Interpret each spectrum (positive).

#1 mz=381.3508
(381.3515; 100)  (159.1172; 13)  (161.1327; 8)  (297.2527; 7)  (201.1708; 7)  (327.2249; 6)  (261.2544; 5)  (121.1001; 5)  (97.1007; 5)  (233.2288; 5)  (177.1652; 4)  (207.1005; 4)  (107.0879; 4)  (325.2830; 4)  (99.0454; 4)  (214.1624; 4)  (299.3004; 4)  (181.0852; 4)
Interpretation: Tentative composition C28H45+. This scan alone may not settle the call. tR 491 s.

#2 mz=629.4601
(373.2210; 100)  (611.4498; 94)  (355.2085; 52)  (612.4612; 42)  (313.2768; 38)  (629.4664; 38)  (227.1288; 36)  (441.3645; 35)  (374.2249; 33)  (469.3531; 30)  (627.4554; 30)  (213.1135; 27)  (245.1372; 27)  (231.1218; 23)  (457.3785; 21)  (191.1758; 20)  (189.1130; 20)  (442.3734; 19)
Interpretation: Neutral losses: H2O to 611.4498. Tentative formulas, best first: C36H61N4O5+, score 0.13. tR 492 s.

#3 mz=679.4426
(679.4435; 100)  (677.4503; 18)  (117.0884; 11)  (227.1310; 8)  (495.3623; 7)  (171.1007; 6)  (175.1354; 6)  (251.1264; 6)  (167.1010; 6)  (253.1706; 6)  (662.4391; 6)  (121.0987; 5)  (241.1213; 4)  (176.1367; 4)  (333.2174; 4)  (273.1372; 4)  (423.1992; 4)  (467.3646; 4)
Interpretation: Tentative composition C36H64NaO10+. This ion alone may not settle the call. tR 487 s.

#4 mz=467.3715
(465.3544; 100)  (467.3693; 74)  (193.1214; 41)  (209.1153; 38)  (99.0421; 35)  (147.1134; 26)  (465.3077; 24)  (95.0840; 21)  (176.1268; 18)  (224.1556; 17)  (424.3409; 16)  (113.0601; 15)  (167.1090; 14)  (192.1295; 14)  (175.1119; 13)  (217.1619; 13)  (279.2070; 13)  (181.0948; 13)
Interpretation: Tentative composition C28H51O5+. tR 488 s.

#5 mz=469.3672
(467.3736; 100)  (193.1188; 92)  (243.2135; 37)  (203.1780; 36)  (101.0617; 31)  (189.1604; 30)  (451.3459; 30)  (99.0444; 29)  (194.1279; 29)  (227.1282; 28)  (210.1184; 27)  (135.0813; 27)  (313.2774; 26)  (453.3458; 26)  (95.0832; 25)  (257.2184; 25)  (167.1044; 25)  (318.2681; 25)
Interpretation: Ion formula C31H49O3+; adduct and structure open. This scan alone may not settle the call. Some main peaks are unassigned, so the spectrum may be mixed. tR 486 s.

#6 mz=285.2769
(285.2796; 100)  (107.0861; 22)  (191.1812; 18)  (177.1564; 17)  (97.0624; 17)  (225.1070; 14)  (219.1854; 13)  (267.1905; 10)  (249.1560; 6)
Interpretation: Ion formula C18H37O2+; adduct and structure open. This scan alone may not settle the call. tR 494 s.

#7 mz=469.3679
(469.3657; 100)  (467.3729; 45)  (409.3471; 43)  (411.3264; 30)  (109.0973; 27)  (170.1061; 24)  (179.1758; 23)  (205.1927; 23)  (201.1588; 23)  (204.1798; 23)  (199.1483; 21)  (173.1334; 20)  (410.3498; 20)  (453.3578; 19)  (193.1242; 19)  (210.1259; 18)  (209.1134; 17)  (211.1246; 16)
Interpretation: Neutral losses: C2H4O2 to 409.3471. Tentative composition C31H49O3+. Some main peaks are unassigned, so the spectrum may be mixed. tR 490 s.

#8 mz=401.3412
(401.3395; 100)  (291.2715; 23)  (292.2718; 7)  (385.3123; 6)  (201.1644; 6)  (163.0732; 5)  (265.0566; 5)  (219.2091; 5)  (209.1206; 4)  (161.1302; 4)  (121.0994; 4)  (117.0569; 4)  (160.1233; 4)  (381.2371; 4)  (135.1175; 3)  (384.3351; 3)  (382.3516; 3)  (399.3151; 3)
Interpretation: Tentative composition C27H45O2+. tR 489 s.

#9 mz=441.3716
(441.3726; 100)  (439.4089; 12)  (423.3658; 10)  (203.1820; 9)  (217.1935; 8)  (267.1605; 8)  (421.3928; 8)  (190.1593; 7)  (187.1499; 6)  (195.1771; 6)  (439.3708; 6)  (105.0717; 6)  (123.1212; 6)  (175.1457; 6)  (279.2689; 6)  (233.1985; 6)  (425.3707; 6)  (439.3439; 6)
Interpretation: Tentative composition C30H49O2+. tR 492 s.

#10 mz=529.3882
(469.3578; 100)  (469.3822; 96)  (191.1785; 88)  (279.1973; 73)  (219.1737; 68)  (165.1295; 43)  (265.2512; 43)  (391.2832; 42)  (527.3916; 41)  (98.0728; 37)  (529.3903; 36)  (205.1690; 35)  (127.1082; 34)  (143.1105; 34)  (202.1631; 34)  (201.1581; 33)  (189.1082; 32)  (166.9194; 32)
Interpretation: Tentative composition C33H53O5+. This scan alone may not settle the call. Some main peaks are unassigned, so the spectrum may be mixed. tR 492 s.

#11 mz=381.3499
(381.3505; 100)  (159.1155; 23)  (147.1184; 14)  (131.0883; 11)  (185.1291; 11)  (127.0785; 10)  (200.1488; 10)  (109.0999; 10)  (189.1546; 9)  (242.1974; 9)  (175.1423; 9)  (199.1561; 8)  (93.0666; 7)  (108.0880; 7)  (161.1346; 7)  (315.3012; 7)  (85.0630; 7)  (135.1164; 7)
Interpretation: Tentative composition C28H45+. This scan alone may not settle the call. tR 493 s.

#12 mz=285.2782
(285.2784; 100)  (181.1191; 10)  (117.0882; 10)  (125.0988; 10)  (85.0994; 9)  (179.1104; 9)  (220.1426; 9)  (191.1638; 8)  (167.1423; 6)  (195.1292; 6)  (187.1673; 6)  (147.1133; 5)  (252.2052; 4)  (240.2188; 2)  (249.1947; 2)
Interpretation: Tentative composition C18H37O2+. tR 493 s.

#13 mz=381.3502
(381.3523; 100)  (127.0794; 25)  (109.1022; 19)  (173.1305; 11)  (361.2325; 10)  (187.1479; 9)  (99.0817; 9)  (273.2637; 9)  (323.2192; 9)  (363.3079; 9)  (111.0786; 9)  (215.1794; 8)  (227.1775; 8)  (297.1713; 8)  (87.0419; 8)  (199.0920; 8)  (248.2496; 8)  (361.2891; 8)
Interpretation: Tentative composition C28H45+. This scan alone may not settle the call. tR 494 s.

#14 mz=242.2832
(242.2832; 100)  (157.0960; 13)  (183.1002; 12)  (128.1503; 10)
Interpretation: Tentative composition C16H36N+. tR 490 s.

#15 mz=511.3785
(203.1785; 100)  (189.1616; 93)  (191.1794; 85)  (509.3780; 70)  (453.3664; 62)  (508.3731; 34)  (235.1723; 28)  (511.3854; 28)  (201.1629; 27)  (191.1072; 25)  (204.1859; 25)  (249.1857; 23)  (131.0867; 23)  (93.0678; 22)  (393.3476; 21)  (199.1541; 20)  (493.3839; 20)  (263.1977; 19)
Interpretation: Tentative composition C33H51O4+. Some main peaks are unassigned, so the spectrum may be mixed. tR 486 s.

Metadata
Mass spectrometer: maXis
Run details: run type: blank
Study: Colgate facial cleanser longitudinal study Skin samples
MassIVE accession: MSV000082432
